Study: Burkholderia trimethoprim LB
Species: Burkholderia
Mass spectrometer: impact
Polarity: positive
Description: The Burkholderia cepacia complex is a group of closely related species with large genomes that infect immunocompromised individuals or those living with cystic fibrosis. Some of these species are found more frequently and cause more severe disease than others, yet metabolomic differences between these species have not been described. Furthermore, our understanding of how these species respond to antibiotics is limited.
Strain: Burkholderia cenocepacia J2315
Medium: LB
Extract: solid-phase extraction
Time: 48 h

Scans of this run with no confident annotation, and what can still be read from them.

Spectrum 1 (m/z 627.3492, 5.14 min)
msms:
- [627.3489, 100, "C32H47N6O7+ (precursor)"]
- [384.2318, 8]
- [383.2285, 37, "C18H31N4O5+"]
- [287.1790, 5]
- [286.1757, 38, "C13H24N3O4+"]
- [245.1281, 14, "C14H17N2O2+"]
- [230.1573, 11]
- [229.1543, 93, "C11H21N2O3+"]
- [217.1333, 29, "C13H17N2O+"]
- [183.1486, 7]
- [155.0813, 39, "C7H11N2O2+"]
- [127.0866, 14, "C6H11N2O+"]
- [120.0808, 5, "C8H10N+"]
- [70.0650, 27, "C4H8N+"]
Annotation: Likely Isoleucine, L-prolyl-phenylalanyl-prolylglycyl-prolyl-, CCC(C)C(NC(=O)C1CCCN1C(=O)CNC(=O)C1CCCN1C(=O)C(Cc1ccccc1)NC(=O)C1CCCN1)C(=O)O or a close isomer (C32H46N6O7, [M+H]+). Class: Polypeptides.
Structure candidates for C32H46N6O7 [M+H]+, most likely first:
- Isoleucine, L-prolyl-phenylalanyl-prolylglycyl-prolyl-, CCC(C)C(NC(=O)C1CCCN1C(=O)CNC(=O)C1CCCN1C(=O)C(Cc1ccccc1)NC(=O)C1CCCN1)C(=O)O, p=0.70
- CC(C)CC(NC(=O)C1CCCN1C(=O)CNC(=O)C1CCCN1C(=O)C(Cc1ccccc1)NC(=O)C1CCCN1)C(=O)O (in silico), p=0.03
- none of these, p=0.27

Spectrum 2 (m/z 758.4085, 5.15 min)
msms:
- [758.4077, 92, "C37H56N7O10+ (precursor)"]
- [588.3024, 15, "C29H42N5O8+"]
- [345.1841, 15]
- [344.1812, 100, "C15H26N3O6+"]
- [326.1708, 8, "C15H24N3O5+"]
- [268.1654, 10, "C13H22N3O3+"]
- [247.1290, 11, "C10H19N2O5+"]
- [245.1272, 23, "C12H15N5O+•"]
- [229.1183, 17, "C10H17N2O4+"]
- [227.1023, 63, "C10H15N2O4+"]
- [217.1330, 44, "C13H17N2O+"]
- [199.1074, 28, "C9H15N2O3+"]
- [171.1130, 8, "C8H15N2O2+"]
- [70.0651, 30, "C4H8N+"]
Annotation: Ion C37H56N7O10+, likely [M+H]+ of C37H55N7O10; structure open. Class: Carboxylic acids and derivatives.
Structure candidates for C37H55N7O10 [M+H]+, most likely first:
- CC(NC(=O)C(N)C(C)C)C(=O)N1CCCC1C(=O)NC(Cc1ccccc1)C(=O)N1CCCC1C(=O)NC(CCC(=O)O)C(=O)NC(C(=O)O)C(C)C (in silico), p=0.22
- none of these, p=0.78

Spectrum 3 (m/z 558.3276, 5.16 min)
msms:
- [558.3274, 8, "C29H44N5O6+ (precursor)"]
- [361.1943, 19]
- [360.1912, 100, "C19H26N3O4+"]
- [264.1422, 9]
- [263.1388, 62, "C14H19N2O3+"]
- [171.1492, 7, "C9H19N2O+"]
- [126.0547, 5, "C6H8NO2+"]
- [72.0807, 4, "C4H10N+"]
- [70.0651, 22, "C4H8N+"]
Annotation: Likely CC(C)C(N)C(=O)NC(C(=O)N1CCCC1C(=O)N1CCCC1C(=O)NC(Cc1ccccc1)C(=O)O)C(C)C or a close isomer (C29H43N5O6, [M+H]+). Class: Polypeptides.
Structure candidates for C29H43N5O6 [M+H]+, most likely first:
- CC(C)C(N)C(=O)NC(C(=O)N1CCCC1C(=O)N1CCCC1C(=O)NC(Cc1ccccc1)C(=O)O)C(C)C, p=0.79
- none of these, p=0.21

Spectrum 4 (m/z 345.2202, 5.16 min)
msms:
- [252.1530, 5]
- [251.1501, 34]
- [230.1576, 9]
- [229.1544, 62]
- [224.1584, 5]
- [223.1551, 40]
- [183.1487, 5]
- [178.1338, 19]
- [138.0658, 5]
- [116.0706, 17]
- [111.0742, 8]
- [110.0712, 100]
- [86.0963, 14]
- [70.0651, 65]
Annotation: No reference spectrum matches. No confident formula. Low-mass fragments fit 138.0658 C6H8N3O+, 116.0706 C5H10NO2+, 110.0712 C5H8N3+, 86.0963 C5H12N+, 70.0651 C4H8N+.

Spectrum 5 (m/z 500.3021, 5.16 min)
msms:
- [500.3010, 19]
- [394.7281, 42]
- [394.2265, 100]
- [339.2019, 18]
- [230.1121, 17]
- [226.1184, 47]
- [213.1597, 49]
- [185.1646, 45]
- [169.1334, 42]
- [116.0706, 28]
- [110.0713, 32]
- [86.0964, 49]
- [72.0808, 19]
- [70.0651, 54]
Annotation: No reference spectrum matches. No confident formula. Low-mass fragments fit 169.1334 C9H17N2O+, 116.0706 C5H10NO2+, 110.0713 C5H8N3+, 86.0964 C5H12N+, 72.0808 C4H10N+, 70.0651 C4H8N+.

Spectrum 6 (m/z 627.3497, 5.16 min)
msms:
- [627.3492, 100, "C32H47N6O7+ (precursor)"]
- [384.2323, 8]
- [383.2286, 39, "C18H31N4O5+"]
- [302.1498, 5, "C16H20N3O3+"]
- [287.1792, 6]
- [286.1760, 40, "C13H24N3O4+"]
- [245.1281, 14, "C14H17N2O2+"]
- [230.1579, 12]
- [229.1544, 99, "C11H21N2O3+"]
- [217.1335, 32, "C13H17N2O+"]
- [155.0813, 41, "C7H11N2O2+"]
- [127.0866, 13, "C6H11N2O+"]
- [120.0806, 6, "C8H10N+"]
- [70.0651, 27, "C4H8N+"]
Annotation: Likely Isoleucine, L-prolyl-phenylalanyl-prolylglycyl-prolyl-, CCC(C)C(NC(=O)C1CCCN1C(=O)CNC(=O)C1CCCN1C(=O)C(Cc1ccccc1)NC(=O)C1CCCN1)C(=O)O or a close isomer (C32H46N6O7, [M+H]+). Class: Polypeptides.
Structure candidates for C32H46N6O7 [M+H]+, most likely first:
- Isoleucine, L-prolyl-phenylalanyl-prolylglycyl-prolyl-, CCC(C)C(NC(=O)C1CCCN1C(=O)CNC(=O)C1CCCN1C(=O)C(Cc1ccccc1)NC(=O)C1CCCN1)C(=O)O, p=0.71
- CC(C)CC(NC(=O)C1CCCN1C(=O)CNC(=O)C1CCCN1C(=O)C(Cc1ccccc1)NC(=O)C1CCCN1)C(=O)O (in silico), p=0.03
- none of these, p=0.26

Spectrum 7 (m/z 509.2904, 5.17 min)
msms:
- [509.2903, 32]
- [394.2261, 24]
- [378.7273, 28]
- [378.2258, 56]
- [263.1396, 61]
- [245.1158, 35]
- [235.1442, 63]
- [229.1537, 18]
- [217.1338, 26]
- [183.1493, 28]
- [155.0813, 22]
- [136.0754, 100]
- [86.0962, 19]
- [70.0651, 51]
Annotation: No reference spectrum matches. No confident formula. Low-mass fragments fit 155.0813 C7H11N2O2+, 136.0754 C8H10NO+, 86.0962 C5H12N+, 70.0651 C4H8N+.

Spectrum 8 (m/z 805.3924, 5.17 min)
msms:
- [805.3906, 62, "C37H57N8O10S+ (precursor)"]
- [531.2999, 24]
- [530.2966, 71]
- [528.2850, 15]
- [527.2823, 49]
- [430.2301, 21]
- [323.1711, 10]
- [251.1211, 13]
- [230.1577, 14]
- [229.1545, 100, "C11H21N2O3+"]
- [226.1179, 18, "C10H16N3O3+"]
- [155.0812, 28, "C7H11N2O2+"]
- [127.0867, 12, "C6H11N2O+"]
- [70.0651, 17, "C4H8N+"]
Annotation: Ion formula probably C37H57N8O10S+.
Structure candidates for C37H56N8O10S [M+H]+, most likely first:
- CSCCC(N)C(=O)NC(Cc1ccccc1)C(=O)N1CCCC1C(=O)N1CCCC1C(=O)NC(CCC(N)=O)C(=O)NC(CO)C(=O)NC(C(=O)O)C(C)C (in silico), p=0.15
- none of these, p=0.85

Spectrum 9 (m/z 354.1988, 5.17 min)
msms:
- [269.1067, 24]
- [252.0798, 8]
- [251.1482, 5]
- [241.1121, 6]
- [233.1391, 6, "C11H21O5+"]
- [229.1542, 5, "C11H21N2O3+"]
- [196.0895, 4]
- [166.0612, 11, "C7H8N3O2+"]
- [120.0799, 4, "C8H10N+"]
- [116.0705, 100, "C5H10NO2+"]
- [110.0715, 47, "C5H8N3+"]
- [86.0969, 26, "C5H12N+"]
- [70.0654, 41, "C4H8N+"]
Annotation: Ion formula probably C15H29N3NaO5+. This spectrum alone may not be enough to confirm it.

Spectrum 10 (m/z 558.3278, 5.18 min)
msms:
- [558.3279, 8, "C29H44N5O6+ (precursor)"]
- [361.1946, 20]
- [360.1913, 100, "C19H26N3O4+"]
- [264.1421, 9]
- [263.1389, 65, "C14H19N2O3+"]
- [171.1491, 7, "C9H19N2O+"]
- [126.0549, 5, "C6H8NO2+"]
- [72.0804, 4, "C4H10N+"]
- [70.0651, 25, "C4H8N+"]
Annotation: Likely CC(C)C(N)C(=O)NC(C(=O)N1CCCC1C(=O)N1CCCC1C(=O)NC(Cc1ccccc1)C(=O)O)C(C)C or a close isomer (C29H43N5O6, [M+H]+). Class: Polypeptides.
Structure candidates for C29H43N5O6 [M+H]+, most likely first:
- CC(C)C(N)C(=O)NC(C(=O)N1CCCC1C(=O)N1CCCC1C(=O)NC(Cc1ccccc1)C(=O)O)C(C)C, p=0.79
- none of these, p=0.21

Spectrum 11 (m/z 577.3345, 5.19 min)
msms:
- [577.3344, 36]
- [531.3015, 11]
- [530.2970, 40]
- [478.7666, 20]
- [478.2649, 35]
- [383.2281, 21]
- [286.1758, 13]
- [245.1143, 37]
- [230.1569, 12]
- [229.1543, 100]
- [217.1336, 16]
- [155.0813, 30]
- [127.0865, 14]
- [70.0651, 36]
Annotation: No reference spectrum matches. No confident formula. Low-mass fragments fit 155.0813 C7H11N2O2+, 127.0865 C6H11N2O+, 70.0651 C4H8N+.

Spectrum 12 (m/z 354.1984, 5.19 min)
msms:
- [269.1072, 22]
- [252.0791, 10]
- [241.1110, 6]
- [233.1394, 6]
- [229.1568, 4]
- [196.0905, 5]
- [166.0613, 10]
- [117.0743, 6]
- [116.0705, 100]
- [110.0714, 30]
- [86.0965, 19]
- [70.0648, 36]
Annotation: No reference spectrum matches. No confident formula. Low-mass fragments fit 116.0705 C5H10NO2+, 110.0714 C5H8N3+, 86.0965 C5H12N+, 70.0648 C4H8N+.

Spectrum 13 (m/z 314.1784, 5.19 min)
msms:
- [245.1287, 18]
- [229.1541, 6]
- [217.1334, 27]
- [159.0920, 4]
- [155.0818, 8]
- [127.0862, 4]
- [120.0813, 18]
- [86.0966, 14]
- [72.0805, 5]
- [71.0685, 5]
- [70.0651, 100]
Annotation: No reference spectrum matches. Candidate ion formulas, none certain: C16H28NO3S+ (score 0.22, explains 42%). Low-mass fragments fit 120.0813 C8H10N+, 86.0966 C5H12N+, 72.0805 C4H10N+, 70.0651 C4H8N+.

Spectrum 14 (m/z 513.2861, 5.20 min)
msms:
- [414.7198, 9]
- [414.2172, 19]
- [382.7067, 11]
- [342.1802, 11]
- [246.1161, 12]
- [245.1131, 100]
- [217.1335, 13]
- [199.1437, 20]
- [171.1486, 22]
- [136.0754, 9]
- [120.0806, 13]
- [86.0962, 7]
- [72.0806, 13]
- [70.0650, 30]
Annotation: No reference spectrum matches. No confident formula. Low-mass fragments fit 136.0754 C8H10NO+, 120.0806 C8H10N+, 86.0962 C5H12N+, 72.0806 C4H10N+, 70.0650 C4H8N+.

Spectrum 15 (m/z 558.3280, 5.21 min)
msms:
- [558.3251, 8, "C29H44N5O6+ (precursor)"]
- [361.1935, 20]
- [360.1905, 100, "C19H26N3O4+"]
- [264.1416, 8]
- [263.1382, 57, "C14H19N2O3+"]
- [171.1488, 6, "C9H19N2O+"]
- [126.0546, 4, "C6H8NO2+"]
- [70.0649, 23, "C4H8N+"]
Annotation: Likely CC(C)C(N)C(=O)NC(C(=O)N1CCCC1C(=O)N1CCCC1C(=O)NC(Cc1ccccc1)C(=O)O)C(C)C or a close isomer (C29H43N5O6, [M+H]+). Class: Polypeptides.
Structure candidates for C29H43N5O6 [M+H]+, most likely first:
- CC(C)C(N)C(=O)NC(C(=O)N1CCCC1C(=O)N1CCCC1C(=O)NC(Cc1ccccc1)C(=O)O)C(C)C, p=0.79
- none of these, p=0.21

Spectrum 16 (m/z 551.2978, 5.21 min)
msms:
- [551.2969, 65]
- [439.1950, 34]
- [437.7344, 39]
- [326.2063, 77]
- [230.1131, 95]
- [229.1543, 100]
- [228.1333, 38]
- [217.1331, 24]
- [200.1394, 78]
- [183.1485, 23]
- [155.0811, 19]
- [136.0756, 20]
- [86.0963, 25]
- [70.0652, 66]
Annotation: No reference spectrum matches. No confident formula. Low-mass fragments fit 136.0756 C8H10NO+, 86.0963 C5H12N+, 70.0652 C4H8N+.

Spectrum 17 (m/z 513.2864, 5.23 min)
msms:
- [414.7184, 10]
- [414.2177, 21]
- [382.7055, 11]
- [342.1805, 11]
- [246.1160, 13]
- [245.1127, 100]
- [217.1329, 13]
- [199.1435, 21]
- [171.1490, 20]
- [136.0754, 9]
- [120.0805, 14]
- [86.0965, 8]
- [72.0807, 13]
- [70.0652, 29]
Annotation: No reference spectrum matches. Candidate ion formulas, none certain: C19H41N6O10+ (score 0.12, explains 83%). Low-mass fragments fit 171.1490 C9H19N2O+, 136.0754 C8H10NO+, 120.0805 C8H10N+, 86.0965 C5H12N+, 72.0807 C4H10N+, 70.0652 C4H8N+.

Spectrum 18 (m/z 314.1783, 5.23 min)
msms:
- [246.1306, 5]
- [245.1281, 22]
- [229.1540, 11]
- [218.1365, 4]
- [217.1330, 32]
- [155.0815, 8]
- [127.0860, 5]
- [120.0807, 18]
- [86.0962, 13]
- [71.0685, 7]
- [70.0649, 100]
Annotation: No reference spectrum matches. No confident formula. Low-mass fragments fit 120.0807 C8H10N+, 86.0962 C5H12N+, 70.0649 C4H8N+.

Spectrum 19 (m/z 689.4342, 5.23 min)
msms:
- [689.4321, 77, "C34H57N8O7+ (precursor)"]
- [252.1520, 6]
- [251.1492, 43]
- [230.1571, 13]
- [229.1537, 100, "C11H21N2O3+"]
- [224.1570, 7]
- [223.1546, 55]
- [211.1436, 12, "C11H19N2O2+"]
- [183.1485, 14]
- [178.1333, 8, "C10H16N3+"]
- [138.0658, 5, "C6H8N3O+"]
- [110.0709, 32, "C5H8N3+"]
- [70.0650, 10, "C4H8N+"]
Annotation: Tentatively CC(C)CC(NC(=O)C1CCCN1C(=O)C(CC(C)C)NC(=O)C1CCCN1C(=O)C(CC(C)C)NC(=O)C(N)Cc1cnc[nH]1)C(=O)O or a related isomer (C34H56N8O7, [M+H]+).
Structure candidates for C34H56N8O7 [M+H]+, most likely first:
- CC(C)CC(NC(=O)C1CCCN1C(=O)C(CC(C)C)NC(=O)C1CCCN1C(=O)C(CC(C)C)NC(=O)C(N)Cc1cnc[nH]1)C(=O)O, p=0.31
- CC(C)CC(N)C(=O)NC(Cc1cnc[nH]1)C(=O)NC(CC(C)C)C(=O)N1CCCC1C(=O)NC(CC(C)C)C(=O)N1CCCC1C(=O)O, p=0.04
- none of these, p=0.65

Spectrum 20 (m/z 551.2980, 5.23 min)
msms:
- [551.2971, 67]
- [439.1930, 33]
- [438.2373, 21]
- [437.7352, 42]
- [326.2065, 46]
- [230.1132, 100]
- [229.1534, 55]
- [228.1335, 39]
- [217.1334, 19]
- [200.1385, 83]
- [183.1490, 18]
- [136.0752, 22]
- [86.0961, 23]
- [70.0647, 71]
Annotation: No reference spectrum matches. No confident formula. Low-mass fragments fit 86.0961 C5H12N+, 70.0647 C4H8N+.

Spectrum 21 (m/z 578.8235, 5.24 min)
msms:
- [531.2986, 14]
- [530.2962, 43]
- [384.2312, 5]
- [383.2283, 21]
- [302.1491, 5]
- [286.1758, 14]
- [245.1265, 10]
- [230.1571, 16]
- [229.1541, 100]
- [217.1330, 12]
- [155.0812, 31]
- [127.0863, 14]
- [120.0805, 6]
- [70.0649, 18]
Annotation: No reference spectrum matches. No confident formula. Low-mass fragments fit 155.0812 C7H11N2O2+, 127.0863 C6H11N2O+, 120.0805 C8H10N+, 70.0649 C4H8N+.

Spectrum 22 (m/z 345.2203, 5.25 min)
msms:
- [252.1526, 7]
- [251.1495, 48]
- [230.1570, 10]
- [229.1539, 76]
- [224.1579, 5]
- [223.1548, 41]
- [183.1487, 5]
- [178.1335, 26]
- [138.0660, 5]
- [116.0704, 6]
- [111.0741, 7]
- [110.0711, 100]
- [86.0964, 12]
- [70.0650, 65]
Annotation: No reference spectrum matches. No confident formula. Low-mass fragments fit 138.0660 C6H8N3O+, 116.0704 C5H10NO2+, 110.0711 C5H8N3+, 86.0964 C5H12N+, 70.0650 C4H8N+.

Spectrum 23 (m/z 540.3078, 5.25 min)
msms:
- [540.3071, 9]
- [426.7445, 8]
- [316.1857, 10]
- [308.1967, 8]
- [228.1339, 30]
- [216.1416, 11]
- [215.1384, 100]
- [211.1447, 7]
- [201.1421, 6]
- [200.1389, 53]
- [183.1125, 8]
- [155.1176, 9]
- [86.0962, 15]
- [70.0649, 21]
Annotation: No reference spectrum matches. No confident formula. Low-mass fragments fit 155.1176 C8H15N2O+, 86.0962 C5H12N+, 70.0649 C4H8N+.

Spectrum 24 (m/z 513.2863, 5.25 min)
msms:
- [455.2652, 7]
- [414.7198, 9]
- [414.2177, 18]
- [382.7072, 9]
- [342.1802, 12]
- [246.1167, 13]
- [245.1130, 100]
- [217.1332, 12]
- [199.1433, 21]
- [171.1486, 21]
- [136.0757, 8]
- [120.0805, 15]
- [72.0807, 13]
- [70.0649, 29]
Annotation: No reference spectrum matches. No confident formula. Low-mass fragments fit 136.0757 C8H10NO+, 120.0805 C8H10N+, 72.0807 C4H10N+, 70.0649 C4H8N+.

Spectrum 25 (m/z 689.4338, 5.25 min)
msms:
- [689.4324, 87, "C34H57N8O7+ (precursor)"]
- [439.2905, 5, "C22H39N4O5+"]
- [252.1526, 6]
- [251.1496, 42]
- [230.1573, 12]
- [229.1541, 100, "C11H21N2O3+"]
- [224.1576, 7]
- [223.1547, 58]
- [211.1435, 12, "C11H19N2O2+"]
- [183.1486, 14]
- [178.1333, 8, "C10H16N3+"]
- [138.0659, 5, "C6H8N3O+"]
- [110.0710, 32, "C5H8N3+"]
- [70.0649, 8, "C4H8N+"]
Annotation: Tentatively CC(C)CC(NC(=O)C1CCCN1C(=O)C(CC(C)C)NC(=O)C1CCCN1C(=O)C(CC(C)C)NC(=O)C(N)Cc1cnc[nH]1)C(=O)O or a related isomer (C34H56N8O7, [M+H]+).
Structure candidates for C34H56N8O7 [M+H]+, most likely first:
- CC(C)CC(NC(=O)C1CCCN1C(=O)C(CC(C)C)NC(=O)C1CCCN1C(=O)C(CC(C)C)NC(=O)C(N)Cc1cnc[nH]1)C(=O)O, p=0.31
- CC(C)CC(N)C(=O)NC(Cc1cnc[nH]1)C(=O)NC(CC(C)C)C(=O)N1CCCC1C(=O)NC(CC(C)C)C(=O)N1CCCC1C(=O)O, p=0.04
- none of these, p=0.65

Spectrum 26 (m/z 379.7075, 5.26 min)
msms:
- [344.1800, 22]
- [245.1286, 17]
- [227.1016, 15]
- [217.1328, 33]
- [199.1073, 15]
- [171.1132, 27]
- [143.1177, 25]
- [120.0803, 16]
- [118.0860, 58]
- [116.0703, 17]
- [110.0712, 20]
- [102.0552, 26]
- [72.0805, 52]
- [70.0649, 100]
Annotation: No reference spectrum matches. No confident formula. Low-mass fragments fit 171.1132 C8H15N2O2+, 143.1177 C7H15N2O+, 120.0803 C8H10N+, 118.0860 C5H12NO2+, 116.0703 C5H10NO2+, 110.0712 C5H8N3+, 102.0552 C4H8NO2+, 72.0805 C4H10N+, 70.0649 C4H8N+.

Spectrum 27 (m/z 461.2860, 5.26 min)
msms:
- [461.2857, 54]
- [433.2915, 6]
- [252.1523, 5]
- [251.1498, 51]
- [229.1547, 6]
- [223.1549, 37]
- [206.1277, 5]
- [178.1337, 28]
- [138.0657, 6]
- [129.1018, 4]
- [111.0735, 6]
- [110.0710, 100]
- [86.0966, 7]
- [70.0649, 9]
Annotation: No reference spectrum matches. Candidate ion formulas, none certain: C23H37N6O4+ (score 0.16, explains 89%). Low-mass fragments fit 138.0657 C6H8N3O+, 110.0710 C5H8N3+, 86.0966 C5H12N+, 70.0649 C4H8N+.

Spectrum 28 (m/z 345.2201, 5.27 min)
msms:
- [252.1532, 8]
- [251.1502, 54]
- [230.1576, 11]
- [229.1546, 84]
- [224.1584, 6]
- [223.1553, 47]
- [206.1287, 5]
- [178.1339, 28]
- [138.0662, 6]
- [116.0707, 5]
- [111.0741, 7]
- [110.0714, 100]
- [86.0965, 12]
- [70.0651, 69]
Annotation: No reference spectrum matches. No confident formula. Low-mass fragments fit 138.0662 C6H8N3O+, 110.0714 C5H8N3+, 86.0965 C5H12N+, 70.0651 C4H8N+.

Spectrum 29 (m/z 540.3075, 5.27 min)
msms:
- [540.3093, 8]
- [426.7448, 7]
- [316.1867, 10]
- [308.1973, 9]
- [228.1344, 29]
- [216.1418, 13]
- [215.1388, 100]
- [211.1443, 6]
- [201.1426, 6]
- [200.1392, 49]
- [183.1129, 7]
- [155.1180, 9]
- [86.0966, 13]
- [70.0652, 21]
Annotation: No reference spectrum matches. No confident formula. Low-mass fragments fit 155.1180 C8H15N2O+, 86.0966 C5H12N+, 70.0652 C4H8N+.
